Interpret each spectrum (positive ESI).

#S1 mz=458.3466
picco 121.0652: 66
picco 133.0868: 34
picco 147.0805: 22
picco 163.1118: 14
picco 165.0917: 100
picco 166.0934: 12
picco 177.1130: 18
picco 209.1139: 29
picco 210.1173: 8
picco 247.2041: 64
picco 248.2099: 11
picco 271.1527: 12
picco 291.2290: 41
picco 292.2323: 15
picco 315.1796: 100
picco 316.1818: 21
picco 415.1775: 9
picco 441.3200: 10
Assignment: C25H48NO6+; most likely C25H44O6 as [M+NH4]+. No structure assigned. A better scan would help confirm this. (p = 0.83). Retention time: 8.6 min.
Candidates for C25H44O6 [M+NH4]+, with the chance of each: CCCCCCC(C)(C)c1ccc(OCCOCCOCCOCCOCCO)cc1, p=0.17; CCCCCCCCCc1ccc(OCCOCCOCCOCCOCCO)cc1, p=0.09; not listed, p=0.74
Peaks: 441.3200 C25H45O6+; 315.1796 C16H27O6+; 271.1527 C14H23O5+; 247.2041 C17H27O+; 165.0917 C10H13O2+; 163.1118 C11H15O+; 147.0805 C10H11O+; 121.0652 C8H9O+

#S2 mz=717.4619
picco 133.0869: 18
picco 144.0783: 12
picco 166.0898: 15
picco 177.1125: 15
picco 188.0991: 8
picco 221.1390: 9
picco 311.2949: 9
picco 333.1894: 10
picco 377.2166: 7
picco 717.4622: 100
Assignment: Ion formula probably C34H70NO12S+. The selected precursor is its M+1 isotope peak. (p = 0.61). Retention time: 9.9 min.

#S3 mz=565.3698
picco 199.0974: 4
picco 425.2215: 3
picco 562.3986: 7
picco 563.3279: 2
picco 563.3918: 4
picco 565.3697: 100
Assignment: Ion formula probably C30H54NaO8+. A better scan would help confirm this. Retention time: 8.8 min.

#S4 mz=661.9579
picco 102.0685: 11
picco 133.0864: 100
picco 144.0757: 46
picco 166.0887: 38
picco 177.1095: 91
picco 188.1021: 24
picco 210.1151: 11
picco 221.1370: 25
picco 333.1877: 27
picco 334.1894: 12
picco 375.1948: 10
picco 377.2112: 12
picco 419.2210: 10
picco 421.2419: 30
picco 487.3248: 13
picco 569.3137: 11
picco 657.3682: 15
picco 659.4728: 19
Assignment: Unknown. Retention time: 10.8 min.

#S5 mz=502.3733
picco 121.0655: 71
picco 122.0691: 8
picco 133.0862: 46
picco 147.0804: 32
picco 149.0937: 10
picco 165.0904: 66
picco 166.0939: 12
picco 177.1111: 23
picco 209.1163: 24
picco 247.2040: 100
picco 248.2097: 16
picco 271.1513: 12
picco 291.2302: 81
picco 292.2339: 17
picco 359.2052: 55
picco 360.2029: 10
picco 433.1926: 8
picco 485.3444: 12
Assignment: [M+NH4]+ of C27H48O7; a weak lead is CCCCCCCCCc1ccc(OCCOCCOCCOCCOCCOCCO)cc1 or something close to it. Class: Benzene and substituted derivatives. (p = 0.51). Retention time: 8.5 min.
Candidates for C27H48O7 [M+NH4]+, with the chance of each: CCCCCCCCCc1ccc(OCCOCCOCCOCCOCCOCCO)cc1, p=0.37; CCCCCCC(C)(C)c1ccc(OCCOCCOCCOCCOCCOCCO)cc1, p=0.29; CCC(C)CCC(CC)c1ccc(OCCOCCOCCOCCOCCOCCO)cc1, p=0.04; not listed, p=0.30
Peaks: 485.3444 C27H49O7+; 360.2029 C17H30NO7+; 359.2052 C18H31O7+; 271.1513 C14H23O5+; 247.2040 C17H27O+; 209.1163 C12H17O3+; 165.0904 C10H13O2+; 147.0804 C10H11O+; 121.0655 C8H9O+

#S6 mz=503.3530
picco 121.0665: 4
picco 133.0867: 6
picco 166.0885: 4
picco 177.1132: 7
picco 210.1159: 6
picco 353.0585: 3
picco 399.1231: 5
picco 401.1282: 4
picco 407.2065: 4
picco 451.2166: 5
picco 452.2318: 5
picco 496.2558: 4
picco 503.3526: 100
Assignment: Ion formula probably C25H52NaO8+. Another ion of the same compound would help confirm this. Retention time: 8.3 min.

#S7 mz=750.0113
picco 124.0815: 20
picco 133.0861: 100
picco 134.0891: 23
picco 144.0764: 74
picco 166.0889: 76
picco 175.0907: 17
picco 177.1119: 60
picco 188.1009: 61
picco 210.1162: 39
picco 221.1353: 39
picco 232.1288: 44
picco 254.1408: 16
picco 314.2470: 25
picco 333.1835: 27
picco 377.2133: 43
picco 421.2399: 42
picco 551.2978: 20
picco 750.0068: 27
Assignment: Unknown. Retention time: 10.7 min.

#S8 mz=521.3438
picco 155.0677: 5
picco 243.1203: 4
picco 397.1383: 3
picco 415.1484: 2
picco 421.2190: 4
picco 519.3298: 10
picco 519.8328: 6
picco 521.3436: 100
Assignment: Ion formula probably C28H50NaO7+. A better scan would help confirm this. Retention time: 8.9 min.

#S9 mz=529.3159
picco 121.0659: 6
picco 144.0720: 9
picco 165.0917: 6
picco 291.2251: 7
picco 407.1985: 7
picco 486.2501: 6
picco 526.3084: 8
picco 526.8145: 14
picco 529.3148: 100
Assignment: Ion formula probably C29H46NaO7+. Another ion of the same compound would help confirm this. Retention time: 8.3 min.

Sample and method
Species named by the depositors: Homo sapiens
MS platform: maXis
Sample: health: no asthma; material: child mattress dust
Study: Mattress Dust
